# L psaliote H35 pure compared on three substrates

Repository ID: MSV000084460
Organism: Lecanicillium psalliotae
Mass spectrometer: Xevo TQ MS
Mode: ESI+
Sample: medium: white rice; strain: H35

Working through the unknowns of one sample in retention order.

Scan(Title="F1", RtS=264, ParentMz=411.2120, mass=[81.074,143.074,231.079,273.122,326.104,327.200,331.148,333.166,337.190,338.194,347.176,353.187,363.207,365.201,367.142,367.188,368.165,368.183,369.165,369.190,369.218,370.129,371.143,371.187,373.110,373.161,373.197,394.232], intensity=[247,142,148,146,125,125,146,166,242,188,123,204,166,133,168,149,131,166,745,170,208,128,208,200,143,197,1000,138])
Neutral losses: C3H6 to 369.165, CH4S to 363.207, C6H6 to 333.166.

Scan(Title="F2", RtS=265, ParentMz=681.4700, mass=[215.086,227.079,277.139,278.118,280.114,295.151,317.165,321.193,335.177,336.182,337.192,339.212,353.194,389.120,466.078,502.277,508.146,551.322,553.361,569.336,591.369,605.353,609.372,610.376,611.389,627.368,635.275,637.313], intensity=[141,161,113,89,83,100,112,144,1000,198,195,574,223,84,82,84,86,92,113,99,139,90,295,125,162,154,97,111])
Ranked ion formulas (unconfirmed): C37H65N2O9+ 0.10.

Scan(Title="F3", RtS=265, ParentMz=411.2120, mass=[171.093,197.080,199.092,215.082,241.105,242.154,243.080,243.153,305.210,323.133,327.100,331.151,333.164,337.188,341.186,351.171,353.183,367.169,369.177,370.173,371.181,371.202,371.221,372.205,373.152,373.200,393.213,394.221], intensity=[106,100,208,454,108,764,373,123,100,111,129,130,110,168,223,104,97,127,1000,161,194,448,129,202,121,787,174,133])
Neutral losses: C6H6 to 333.164.

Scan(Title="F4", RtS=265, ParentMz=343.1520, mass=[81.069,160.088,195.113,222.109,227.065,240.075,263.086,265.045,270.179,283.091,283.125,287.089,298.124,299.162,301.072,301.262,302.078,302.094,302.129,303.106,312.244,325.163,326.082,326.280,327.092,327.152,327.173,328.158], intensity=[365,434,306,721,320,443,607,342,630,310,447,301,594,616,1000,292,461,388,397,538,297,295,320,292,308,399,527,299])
Best ion formula, uncertain: C18H24NaO5+.

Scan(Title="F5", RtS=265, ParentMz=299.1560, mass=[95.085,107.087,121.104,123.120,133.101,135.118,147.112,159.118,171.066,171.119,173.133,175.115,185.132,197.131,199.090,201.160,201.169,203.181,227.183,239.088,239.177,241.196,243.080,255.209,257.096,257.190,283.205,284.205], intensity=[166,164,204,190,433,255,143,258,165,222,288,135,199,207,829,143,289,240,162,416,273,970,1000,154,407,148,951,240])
By mass alone: 173.133 C13H17+, 159.118 C12H15+, 147.112 C6H15N2O2+, 133.101 C10H13+, 95.085 C7H11+.

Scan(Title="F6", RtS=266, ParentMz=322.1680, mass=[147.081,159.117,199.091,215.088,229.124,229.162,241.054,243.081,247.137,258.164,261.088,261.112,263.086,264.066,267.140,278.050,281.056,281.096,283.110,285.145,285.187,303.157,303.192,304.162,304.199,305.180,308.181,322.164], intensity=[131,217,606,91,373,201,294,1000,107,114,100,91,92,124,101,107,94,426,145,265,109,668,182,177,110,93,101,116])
By mass alone: 159.117 C12H15+.

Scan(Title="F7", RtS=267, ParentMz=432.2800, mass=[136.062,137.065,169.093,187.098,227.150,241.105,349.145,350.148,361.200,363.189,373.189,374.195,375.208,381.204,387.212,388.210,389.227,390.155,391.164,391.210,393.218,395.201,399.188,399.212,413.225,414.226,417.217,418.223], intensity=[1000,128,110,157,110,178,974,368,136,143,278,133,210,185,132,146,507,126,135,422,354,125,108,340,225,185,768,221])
By mass alone: 136.062 C5H6N5+.

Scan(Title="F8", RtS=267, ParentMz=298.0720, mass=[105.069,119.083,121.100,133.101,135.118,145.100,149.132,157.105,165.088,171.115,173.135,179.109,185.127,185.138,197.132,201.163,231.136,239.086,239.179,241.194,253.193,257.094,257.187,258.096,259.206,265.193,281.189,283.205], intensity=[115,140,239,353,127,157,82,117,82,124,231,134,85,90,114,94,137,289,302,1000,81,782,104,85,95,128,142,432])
No annotation.

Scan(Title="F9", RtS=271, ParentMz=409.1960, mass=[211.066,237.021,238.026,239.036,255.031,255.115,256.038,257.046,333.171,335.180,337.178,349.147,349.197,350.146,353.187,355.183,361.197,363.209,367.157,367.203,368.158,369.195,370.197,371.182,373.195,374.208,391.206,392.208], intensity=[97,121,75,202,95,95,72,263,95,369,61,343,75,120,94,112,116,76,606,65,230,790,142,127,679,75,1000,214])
Likely calcium adduct ion: CaC18H33N4O2S+.

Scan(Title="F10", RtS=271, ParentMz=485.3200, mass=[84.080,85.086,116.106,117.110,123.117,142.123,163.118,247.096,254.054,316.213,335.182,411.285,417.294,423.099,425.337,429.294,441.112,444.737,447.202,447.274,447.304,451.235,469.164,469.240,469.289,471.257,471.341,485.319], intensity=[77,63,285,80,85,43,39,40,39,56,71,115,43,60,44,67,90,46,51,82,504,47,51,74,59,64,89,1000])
By mass alone: 142.123 C8H16NO+, 123.117 C9H15+.

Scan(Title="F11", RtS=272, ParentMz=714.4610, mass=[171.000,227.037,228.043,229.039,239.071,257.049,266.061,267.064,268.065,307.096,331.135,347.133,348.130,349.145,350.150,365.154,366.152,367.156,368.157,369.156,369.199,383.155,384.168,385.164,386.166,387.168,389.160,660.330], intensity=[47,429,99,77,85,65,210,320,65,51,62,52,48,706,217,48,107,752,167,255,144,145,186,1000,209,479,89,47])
Ranked ion formulas (unconfirmed): C36H69NNaO9S+ 0.16.

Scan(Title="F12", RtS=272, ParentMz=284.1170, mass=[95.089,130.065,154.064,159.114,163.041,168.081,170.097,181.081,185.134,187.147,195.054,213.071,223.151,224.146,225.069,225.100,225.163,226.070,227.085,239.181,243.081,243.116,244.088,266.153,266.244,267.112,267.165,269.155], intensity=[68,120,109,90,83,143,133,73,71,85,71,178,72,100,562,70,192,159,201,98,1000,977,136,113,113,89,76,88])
Not annotated.

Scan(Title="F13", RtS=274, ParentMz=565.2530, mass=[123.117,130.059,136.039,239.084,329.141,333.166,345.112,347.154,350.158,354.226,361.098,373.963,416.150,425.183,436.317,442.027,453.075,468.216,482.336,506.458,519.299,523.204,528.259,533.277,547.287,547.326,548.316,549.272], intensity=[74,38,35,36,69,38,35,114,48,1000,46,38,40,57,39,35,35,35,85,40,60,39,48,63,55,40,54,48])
By mass alone: 123.117 C9H15+. Ranked ion formulas (unconfirmed): C29H38N2NaO8+ 0.12.

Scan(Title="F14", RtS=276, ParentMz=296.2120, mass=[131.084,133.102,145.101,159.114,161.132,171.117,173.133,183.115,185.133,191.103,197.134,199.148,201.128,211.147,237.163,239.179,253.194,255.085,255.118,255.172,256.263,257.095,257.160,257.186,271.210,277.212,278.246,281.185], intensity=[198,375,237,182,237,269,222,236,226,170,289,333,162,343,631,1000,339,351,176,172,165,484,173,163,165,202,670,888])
By mass alone: 173.133 C13H17+, 171.117 C13H15+, 145.101 C11H13+, 133.102 C10H13+.

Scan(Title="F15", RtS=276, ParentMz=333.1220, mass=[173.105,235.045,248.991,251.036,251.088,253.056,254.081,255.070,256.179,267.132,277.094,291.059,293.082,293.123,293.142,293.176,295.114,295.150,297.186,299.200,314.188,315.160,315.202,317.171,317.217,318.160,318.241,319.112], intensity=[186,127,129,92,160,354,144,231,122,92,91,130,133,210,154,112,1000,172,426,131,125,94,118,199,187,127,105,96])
No confident match or formula.

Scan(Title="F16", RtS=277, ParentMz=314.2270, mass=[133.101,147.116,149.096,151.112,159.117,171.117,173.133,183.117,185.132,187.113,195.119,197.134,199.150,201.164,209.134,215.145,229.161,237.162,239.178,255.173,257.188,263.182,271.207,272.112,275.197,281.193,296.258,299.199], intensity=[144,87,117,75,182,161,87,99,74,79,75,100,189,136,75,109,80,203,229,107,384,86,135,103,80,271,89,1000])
By mass alone: 151.112 C10H15O+.

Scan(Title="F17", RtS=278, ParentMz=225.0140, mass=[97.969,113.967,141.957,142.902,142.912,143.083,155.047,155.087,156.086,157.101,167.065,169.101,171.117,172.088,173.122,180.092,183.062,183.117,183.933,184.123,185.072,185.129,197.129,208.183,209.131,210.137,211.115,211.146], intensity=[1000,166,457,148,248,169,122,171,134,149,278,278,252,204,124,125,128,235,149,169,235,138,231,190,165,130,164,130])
Unknown.

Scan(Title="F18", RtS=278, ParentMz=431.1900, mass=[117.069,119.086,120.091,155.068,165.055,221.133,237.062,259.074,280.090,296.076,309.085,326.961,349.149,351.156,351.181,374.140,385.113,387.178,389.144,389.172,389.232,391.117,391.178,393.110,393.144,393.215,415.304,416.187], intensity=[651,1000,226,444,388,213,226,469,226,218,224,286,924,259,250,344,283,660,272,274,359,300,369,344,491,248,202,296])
Neutral losses: C3H6 to 389.144. By mass alone: 119.086 C9H11+, 117.069 C9H9+.

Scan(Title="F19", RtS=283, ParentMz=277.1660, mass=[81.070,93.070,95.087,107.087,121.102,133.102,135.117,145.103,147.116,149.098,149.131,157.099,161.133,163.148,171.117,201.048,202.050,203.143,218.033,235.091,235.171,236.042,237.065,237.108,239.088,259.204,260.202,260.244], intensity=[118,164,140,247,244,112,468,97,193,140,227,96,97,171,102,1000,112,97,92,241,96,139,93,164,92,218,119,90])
By mass alone: 171.117 C13H15+, 135.117 C10H15+, 93.070 C7H9+, 81.070 C6H9+.
